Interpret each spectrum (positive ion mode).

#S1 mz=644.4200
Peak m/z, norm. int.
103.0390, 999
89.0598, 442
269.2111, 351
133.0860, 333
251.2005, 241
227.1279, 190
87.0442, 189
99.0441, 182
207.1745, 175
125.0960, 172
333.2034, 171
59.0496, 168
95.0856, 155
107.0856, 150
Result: Ion formula probably C30H62NO13+. (p = 0.53). It comes off at 207 s.
Peak formulas, by exact mass: 269.2111 C16H29O3+; 251.2005 C16H27O2+; 227.1279 C12H19O4+; 207.1745 C14H23O+; 133.0860 C6H13O3+; 125.0960 C8H13O+; 107.0856 C8H11+; 103.0390 C4H7O3+; 99.0441 C5H7O2+; 95.0856 C7H11+; 89.0598 C4H9O2+; 87.0442 C4H7O2+; 59.0496 C3H7O+

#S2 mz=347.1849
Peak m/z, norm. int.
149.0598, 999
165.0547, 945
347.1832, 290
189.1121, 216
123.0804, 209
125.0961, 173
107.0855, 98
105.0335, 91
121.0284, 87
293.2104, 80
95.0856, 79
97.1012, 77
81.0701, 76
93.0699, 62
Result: Tentative formulas, best first: C20H27O5+ (score 0.60, explains 96%). Under C20H27O5+: assigned ions: 189.1121 C9H17O4+, 165.0547 C9H9O3+, 149.0598 C9H9O2+, 125.0961 C8H13O+, 123.0804 C8H11O+, 121.0284 C7H5O2+, 107.0855 C8H11+, 105.0335 C7H5O+, 97.1012 C7H13+, 95.0856 C7H11+, 93.0699 C7H9+, 81.0701 C6H9+. It comes off at 204 s.

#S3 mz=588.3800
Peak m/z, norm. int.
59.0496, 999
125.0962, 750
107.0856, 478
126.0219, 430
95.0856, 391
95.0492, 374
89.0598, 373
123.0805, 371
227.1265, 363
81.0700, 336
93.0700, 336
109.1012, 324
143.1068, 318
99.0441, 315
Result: Low-mass fragments fit 109.1012 C8H13+, 107.0856 C8H11+, 95.0856 C7H11+, 93.0700 C7H9+, 89.0598 C4H9O2+, 81.0700 C6H9+, 59.0496 C3H7O+. It comes off at 203 s.

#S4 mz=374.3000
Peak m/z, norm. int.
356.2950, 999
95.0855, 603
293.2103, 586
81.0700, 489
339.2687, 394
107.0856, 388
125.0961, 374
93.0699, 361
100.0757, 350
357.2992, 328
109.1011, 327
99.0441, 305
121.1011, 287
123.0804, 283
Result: Low-mass fragments fit 109.1011 C8H13+, 107.0856 C8H11+, 95.0855 C7H11+, 93.0699 C7H9+, 81.0700 C6H9+. It comes off at 204 s.

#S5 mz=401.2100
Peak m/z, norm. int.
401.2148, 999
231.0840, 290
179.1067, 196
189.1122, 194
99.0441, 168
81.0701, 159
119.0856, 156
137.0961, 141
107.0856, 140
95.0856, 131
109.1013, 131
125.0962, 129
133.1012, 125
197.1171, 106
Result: Low-mass fragments fit 133.1012 C10H13+, 119.0856 C9H11+, 109.1013 C8H13+, 107.0856 C8H11+, 95.0856 C7H11+, 81.0701 C6H9+. Tentative formulas, best first: C19H33N2O5S+ (score 0.19, explains 92%). It comes off at 192 s.

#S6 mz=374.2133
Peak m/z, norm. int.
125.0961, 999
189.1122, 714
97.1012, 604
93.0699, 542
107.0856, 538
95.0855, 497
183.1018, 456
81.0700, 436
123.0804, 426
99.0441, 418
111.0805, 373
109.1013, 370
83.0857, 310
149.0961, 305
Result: Low-mass fragments fit 109.1013 C8H13+, 107.0856 C8H11+, 97.1012 C7H13+, 95.0855 C7H11+, 93.0699 C7H9+, 83.0857 C6H11+, 81.0700 C6H9+. It comes off at 192 s.

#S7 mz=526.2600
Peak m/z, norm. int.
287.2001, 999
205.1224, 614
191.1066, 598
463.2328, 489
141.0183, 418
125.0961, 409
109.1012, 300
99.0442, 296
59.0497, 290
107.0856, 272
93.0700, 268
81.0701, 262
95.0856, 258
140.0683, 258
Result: Low-mass fragments fit 109.1012 C8H13+, 107.0856 C8H11+, 95.0856 C7H11+, 93.0700 C7H9+, 81.0701 C6H9+, 59.0497 C3H7O+. Tentative formulas, best first: C33H36NO5+ (score 0.26, explains 96%); C24H41NNaO10+ (score 0.09, explains 100%). It comes off at 208 s.

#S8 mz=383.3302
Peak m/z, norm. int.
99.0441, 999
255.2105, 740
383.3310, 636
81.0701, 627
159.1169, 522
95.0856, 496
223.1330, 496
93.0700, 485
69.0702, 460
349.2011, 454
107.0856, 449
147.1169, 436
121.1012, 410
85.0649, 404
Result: Ion formula probably C27H43O+. Class: Steroids and steroid derivatives. (p = 0.77). It comes off at 190 s.
Peak formulas, by exact mass: 383.3310 precursor; 255.2105 C19H27+; 159.1169 C12H15+; 147.1169 C11H15+; 107.0856 C8H11+; 95.0856 C7H11+; 93.0700 C7H9+; 85.0649 C5H9O+; 81.0701 C6H9+; 69.0702 C5H9+

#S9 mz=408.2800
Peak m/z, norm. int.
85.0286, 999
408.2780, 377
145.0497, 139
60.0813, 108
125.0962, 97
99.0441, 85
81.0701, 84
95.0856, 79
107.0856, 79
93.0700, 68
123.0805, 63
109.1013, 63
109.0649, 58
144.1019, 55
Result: Low-mass fragments fit 109.1013 C8H13+, 107.0856 C8H11+, 95.0856 C7H11+, 93.0700 C7H9+, 85.0286 C4H5O2+, 81.0701 C6H9+, 60.0813 C3H10N+. Tentative formulas, best first: C20H42NO5S+ (score 0.08, explains 100%). It comes off at 193 s.

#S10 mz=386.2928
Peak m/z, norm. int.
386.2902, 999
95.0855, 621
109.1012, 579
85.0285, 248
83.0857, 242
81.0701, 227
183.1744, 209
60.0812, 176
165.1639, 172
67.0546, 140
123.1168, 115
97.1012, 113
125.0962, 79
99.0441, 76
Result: Ion C21H40NO5+, likely [M+H]+ of C21H39NO5; structure open. A better scan would help confirm this. (p = 0.75). It comes off at 204 s.
Peak formulas, by exact mass: 386.2902 precursor; 183.1744 C12H23O+; 165.1639 C12H21+; 125.0962 C8H13O+; 123.1168 C9H15+; 109.1012 C8H13+; 99.0441 C5H7O2+; 97.1012 C7H13+; 95.0855 C7H11+; 85.0285 C4H5O2+; 83.0857 C6H11+; 81.0701 C6H9+; 67.0546 C5H7+; 60.0812 C3H10N+

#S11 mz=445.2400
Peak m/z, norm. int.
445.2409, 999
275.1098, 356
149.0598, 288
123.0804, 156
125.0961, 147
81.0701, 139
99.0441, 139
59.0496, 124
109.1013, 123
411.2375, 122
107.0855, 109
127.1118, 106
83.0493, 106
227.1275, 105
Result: Ion formula probably C22H37O9+. A better scan would help confirm this. (p = 0.83). It comes off at 193 s.
Peak formulas, by exact mass: 445.2409 precursor; 227.1275 C12H19O4+; 149.0598 C9H9O2+; 127.1118 C8H15O+; 125.0961 C8H13O+; 123.0804 C8H11O+; 109.1013 C8H13+; 107.0855 C8H11+; 99.0441 C5H7O2+; 83.0493 C5H7O+; 81.0701 C6H9+; 59.0496 C3H7O+

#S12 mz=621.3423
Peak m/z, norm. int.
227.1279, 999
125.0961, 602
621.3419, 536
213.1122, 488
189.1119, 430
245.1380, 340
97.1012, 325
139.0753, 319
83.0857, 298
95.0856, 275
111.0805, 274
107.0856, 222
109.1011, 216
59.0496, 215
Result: Ion C28H54NaO13+, likely [M+Na]+ of C28H54O13; structure open. This ion alone may not settle the call. (p = 0.84). It comes off at 197 s.
Peak formulas, by exact mass: 621.3419 precursor; 245.1380 C12H21O5+; 227.1279 C12H19O4+; 213.1122 C11H17O4+; 189.1119 C9H17O4+; 139.0753 C8H11O2+; 125.0961 C8H13O+; 111.0805 C7H11O+; 109.1011 C8H13+; 107.0856 C8H11+; 97.1012 C7H13+; 95.0856 C7H11+; 83.0857 C6H11+; 59.0496 C3H7O+

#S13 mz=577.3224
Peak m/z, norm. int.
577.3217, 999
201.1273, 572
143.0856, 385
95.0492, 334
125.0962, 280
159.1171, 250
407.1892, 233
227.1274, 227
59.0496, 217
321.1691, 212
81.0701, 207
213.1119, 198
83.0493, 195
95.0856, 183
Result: Ion C26H50NaO12+, likely [M+Na]+ of C26H50O12; structure open. This ion alone may not settle the call. (p = 0.85). It comes off at 196 s.
Peak formulas, by exact mass: 577.3217 precursor; 227.1274 C12H19O4+; 213.1119 C11H17O4+; 201.1273 C14H17O+; 159.1171 C12H15+; 143.0856 C11H11+; 125.0962 C8H13O+; 95.0856 C7H11+; 95.0492 C6H7O+; 83.0493 C5H7O+; 81.0701 C6H9+; 59.0496 C3H7O+

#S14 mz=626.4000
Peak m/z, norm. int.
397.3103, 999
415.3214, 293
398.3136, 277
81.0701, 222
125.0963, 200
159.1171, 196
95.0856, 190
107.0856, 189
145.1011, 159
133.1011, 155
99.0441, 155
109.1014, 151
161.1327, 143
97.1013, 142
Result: Low-mass fragments fit 161.1327 C12H17+, 159.1171 C12H15+, 145.1011 C11H13+, 133.1011 C10H13+, 109.1014 C8H13+, 107.0856 C8H11+, 97.1013 C7H13+, 95.0856 C7H11+, 81.0701 C6H9+. Tentative formulas, best first: C44H52NO2+ (score 0.25, explains 94%). It comes off at 205 s.

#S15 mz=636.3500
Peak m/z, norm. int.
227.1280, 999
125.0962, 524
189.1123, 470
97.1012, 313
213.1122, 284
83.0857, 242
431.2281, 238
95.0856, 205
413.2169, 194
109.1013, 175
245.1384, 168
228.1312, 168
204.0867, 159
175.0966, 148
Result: Low-mass fragments fit 109.1013 C8H13+, 97.1012 C7H13+, 95.0856 C7H11+, 83.0857 C6H11+. It comes off at 204 s.

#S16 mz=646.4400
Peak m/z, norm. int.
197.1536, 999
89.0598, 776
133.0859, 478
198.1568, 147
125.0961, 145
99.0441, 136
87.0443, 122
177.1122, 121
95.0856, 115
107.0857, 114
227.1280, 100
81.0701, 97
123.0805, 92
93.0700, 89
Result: Ion C30H64NO13+, likely [M+NH4]+ of C30H60O13; structure open. A better scan would help confirm this. (p = 0.89). It comes off at 196 s.
Candidates for C30H60O13 [M+NH4]+, with the chance of each: O=C(CCCCCCCCCO)OCCOCCOCCOCCOCCOCCOCCOCCOCCOCCO (in silico), p=10%; something else, p=90%
Peak formulas, by exact mass: 227.1280 C12H19O4+; 197.1536 C12H21O2+; 177.1122 C8H17O4+; 133.0859 C6H13O3+; 125.0961 C8H13O+; 123.0805 C8H11O+; 107.0857 C8H11+; 99.0441 C5H7O2+; 95.0856 C7H11+; 93.0700 C7H9+; 89.0598 C4H9O2+; 87.0443 C4H7O2+; 81.0701 C6H9+

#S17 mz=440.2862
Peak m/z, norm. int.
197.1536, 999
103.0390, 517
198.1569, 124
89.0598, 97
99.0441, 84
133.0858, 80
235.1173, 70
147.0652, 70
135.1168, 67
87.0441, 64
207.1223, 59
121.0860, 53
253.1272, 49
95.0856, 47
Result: Ion C20H42NO9+, likely [M+NH4]+ of C20H38O9; structure open. (p = 0.81). It comes off at 193 s.
Peak formulas, by exact mass: 253.1272 C10H21O7+; 235.1173 C10H19O6+; 207.1223 C9H19O5+; 197.1536 C12H21O2+; 147.0652 C6H11O4+; 135.1168 C10H15+; 133.0858 C6H13O3+; 103.0390 C4H7O3+; 99.0441 C5H7O2+; 95.0856 C7H11+; 89.0598 C4H9O2+; 87.0441 C4H7O2+

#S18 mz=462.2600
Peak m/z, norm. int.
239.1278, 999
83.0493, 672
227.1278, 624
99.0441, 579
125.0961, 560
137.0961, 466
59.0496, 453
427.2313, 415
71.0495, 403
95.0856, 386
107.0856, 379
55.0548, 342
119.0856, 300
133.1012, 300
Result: Ion formula probably C22H37N3NaO6+. This spectrum alone may not be enough to confirm it. (p = 0.61). It comes off at 191 s.
Peak formulas, by exact mass: 239.1278 C13H19O4+; 227.1278 C12H19O4+; 137.0961 C9H13O+; 133.1012 C10H13+; 125.0961 C8H13O+; 119.0856 C9H11+; 107.0856 C8H11+; 99.0441 C5H7O2+; 95.0856 C7H11+; 83.0493 C5H7O+; 71.0495 C4H7O+; 59.0496 C3H7O+; 55.0548 C4H7+

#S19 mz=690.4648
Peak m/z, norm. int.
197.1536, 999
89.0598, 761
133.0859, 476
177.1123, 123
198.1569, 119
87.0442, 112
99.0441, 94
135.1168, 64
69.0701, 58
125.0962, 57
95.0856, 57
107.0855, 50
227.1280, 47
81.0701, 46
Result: Ion C32H68NO14+, likely [M+NH4]+ of C32H64O14; structure open. (p = 0.78). It comes off at 196 s.
Candidates for C32H64O14 [M+NH4]+, with the chance of each: O=C(CCCCCCCCCO)OCCOCCOCCOCCOCCOCCOCCOCCOCCOCCOCCO (in silico), p=11%; something else, p=89%
Peak formulas, by exact mass: 227.1280 C12H19O4+; 197.1536 C12H21O2+; 177.1123 C8H17O4+; 135.1168 C10H15+; 133.0859 C6H13O3+; 125.0962 C8H13O+; 107.0855 C8H11+; 99.0441 C5H7O2+; 95.0856 C7H11+; 89.0598 C4H9O2+; 87.0442 C4H7O2+; 81.0701 C6H9+; 69.0701 C5H9+

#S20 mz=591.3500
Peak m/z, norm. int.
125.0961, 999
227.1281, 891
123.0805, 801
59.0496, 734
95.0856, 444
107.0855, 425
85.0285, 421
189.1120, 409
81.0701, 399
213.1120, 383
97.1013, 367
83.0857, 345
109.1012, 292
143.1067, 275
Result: Ion formula probably C33H51O9+. A better scan would help confirm this. (p = 0.67). It comes off at 200 s.
Peak formulas, by exact mass: 227.1281 C12H19O4+; 213.1120 C11H17O4+; 189.1120 C9H17O4+; 143.1067 C8H15O2+; 125.0961 C8H13O+; 123.0805 C8H11O+; 109.1012 C8H13+; 107.0855 C8H11+; 97.1013 C7H13+; 95.0856 C7H11+; 85.0285 C4H5O2+; 83.0857 C6H11+; 81.0701 C6H9+; 59.0496 C3H7O+

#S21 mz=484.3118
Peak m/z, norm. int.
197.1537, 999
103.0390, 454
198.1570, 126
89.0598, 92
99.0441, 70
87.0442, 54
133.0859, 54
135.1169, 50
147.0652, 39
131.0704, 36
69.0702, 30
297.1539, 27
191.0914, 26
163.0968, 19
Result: Ion C22H46NO10+, likely [M+NH4]+ of C22H42O10; structure open. (p = 0.86). It comes off at 194 s.
Peak formulas, by exact mass: 197.1537 C12H21O2+; 135.1169 C10H15+; 133.0859 C6H13O3+; 103.0390 C4H7O3+; 99.0441 C5H7O2+; 89.0598 C4H9O2+; 87.0442 C4H7O2+

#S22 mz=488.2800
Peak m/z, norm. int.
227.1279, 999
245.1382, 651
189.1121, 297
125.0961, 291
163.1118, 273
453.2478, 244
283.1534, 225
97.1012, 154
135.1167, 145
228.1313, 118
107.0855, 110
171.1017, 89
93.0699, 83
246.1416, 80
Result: Low-mass fragments fit 135.1167 C10H15+, 107.0855 C8H11+, 97.1012 C7H13+, 93.0699 C7H9+. It comes off at 200 s.

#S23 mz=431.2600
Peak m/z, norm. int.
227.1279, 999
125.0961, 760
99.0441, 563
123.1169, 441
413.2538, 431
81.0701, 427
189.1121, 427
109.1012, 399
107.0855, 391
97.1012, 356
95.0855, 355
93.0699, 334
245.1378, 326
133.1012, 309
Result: Low-mass fragments fit 133.1012 C10H13+, 123.1169 C9H15+, 109.1012 C8H13+, 107.0855 C8H11+, 97.1012 C7H13+, 95.0855 C7H11+, 93.0699 C7H9+, 81.0701 C6H9+. It comes off at 203 s.

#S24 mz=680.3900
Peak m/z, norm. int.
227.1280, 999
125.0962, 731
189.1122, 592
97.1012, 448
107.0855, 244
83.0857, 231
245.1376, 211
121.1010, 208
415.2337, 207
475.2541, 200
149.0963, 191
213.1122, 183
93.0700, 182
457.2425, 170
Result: Ion formula probably C32H58NO14+. A better scan would help confirm this. (p = 0.63). It comes off at 203 s.
Peak formulas, by exact mass: 475.2541 C23H39O10+; 457.2425 C23H37O9+; 415.2337 C21H35O8+; 245.1376 C12H21O5+; 227.1280 C12H19O4+; 213.1122 C11H17O4+; 189.1122 C9H17O4+; 149.0963 C10H13O+; 125.0962 C8H13O+; 107.0855 C8H11+; 97.1012 C7H13+; 93.0700 C7H9+; 83.0857 C6H11+

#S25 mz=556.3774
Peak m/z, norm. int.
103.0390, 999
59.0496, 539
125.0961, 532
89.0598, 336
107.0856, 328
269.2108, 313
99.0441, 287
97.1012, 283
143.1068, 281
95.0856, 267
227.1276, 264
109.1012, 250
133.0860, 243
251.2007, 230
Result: Low-mass fragments fit 109.1012 C8H13+, 107.0856 C8H11+, 103.0390 C4H7O3+, 97.1012 C7H13+, 95.0856 C7H11+, 89.0598 C4H9O2+, 59.0496 C3H7O+. Tentative formulas, best first: C30H55NO6P+ (score 0.37, explains 100%). It comes off at 206 s.

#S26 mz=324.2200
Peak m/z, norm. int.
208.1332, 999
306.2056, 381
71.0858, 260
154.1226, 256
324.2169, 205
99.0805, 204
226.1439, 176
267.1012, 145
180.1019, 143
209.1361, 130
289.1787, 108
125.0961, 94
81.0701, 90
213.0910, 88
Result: Low-mass fragments fit 81.0701 C6H9+, 71.0858 C5H11+. It comes off at 199 s.

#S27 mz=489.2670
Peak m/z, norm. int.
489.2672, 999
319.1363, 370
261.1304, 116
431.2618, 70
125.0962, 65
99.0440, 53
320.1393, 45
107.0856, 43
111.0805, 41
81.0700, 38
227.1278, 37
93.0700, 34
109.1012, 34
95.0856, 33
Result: Ion C22H42NaO10+, likely [M+Na]+ of C22H42O10; structure open. (p = 0.79). It comes off at 194 s.
Peak formulas, by exact mass: 489.2672 precursor; 319.1363 C12H24NaO8+; 261.1304 C10H22NaO6+; 227.1278 C12H19O4+; 125.0962 C8H13O+; 111.0805 C7H11O+; 109.1012 C8H13+; 107.0856 C8H11+; 99.0440 C5H7O2+; 95.0856 C7H11+; 93.0700 C7H9+; 81.0700 C6H9+

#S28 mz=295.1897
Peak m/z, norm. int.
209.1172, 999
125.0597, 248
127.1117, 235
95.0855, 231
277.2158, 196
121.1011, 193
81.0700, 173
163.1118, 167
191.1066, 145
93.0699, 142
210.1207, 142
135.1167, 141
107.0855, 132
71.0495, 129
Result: Ion C17H27O4+, likely [M+H]+ of C17H26O4; structure open. (p = 0.86). It comes off at 204 s.
Peak formulas, by exact mass: 209.1172 C12H17O3+ (loss of C5H10O); 191.1066 C12H15O2+; 163.1118 C11H15O+; 135.1167 C10H15+; 127.1117 C8H15O+; 125.0597 C7H9O2+; 107.0855 C8H11+; 95.0855 C7H11+; 93.0699 C7H9+; 81.0700 C6H9+; 71.0495 C4H7O+

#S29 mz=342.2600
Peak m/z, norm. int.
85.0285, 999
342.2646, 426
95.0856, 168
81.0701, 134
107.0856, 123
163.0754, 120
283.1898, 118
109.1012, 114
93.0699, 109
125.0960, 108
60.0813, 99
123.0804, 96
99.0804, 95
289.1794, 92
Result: Low-mass fragments fit 109.1012 C8H13+, 107.0856 C8H11+, 95.0856 C7H11+, 93.0699 C7H9+, 85.0285 C4H5O2+, 81.0701 C6H9+, 60.0813 C3H10N+. It comes off at 200 s.

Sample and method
Species: Homo sapiens
Mass spectrometer: Q Exactive
Time: day 4
Method: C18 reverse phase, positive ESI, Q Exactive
Extract: ethanol-water (9:1)
Material: feces
